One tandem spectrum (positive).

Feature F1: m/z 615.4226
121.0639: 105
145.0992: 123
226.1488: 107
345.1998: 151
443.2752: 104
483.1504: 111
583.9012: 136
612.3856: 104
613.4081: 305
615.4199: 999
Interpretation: Best ion formula, uncertain: C35H60NaO7+. Eluted at 6.7 min.

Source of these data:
Organism listed for the study: Homo sapiens
MS platform: maXis
Preparation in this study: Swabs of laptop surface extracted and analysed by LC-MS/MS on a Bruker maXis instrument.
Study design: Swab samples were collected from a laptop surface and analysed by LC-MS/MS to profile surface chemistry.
Material: laptop surface swab
Setting: laptop surface
Study: laptop v3
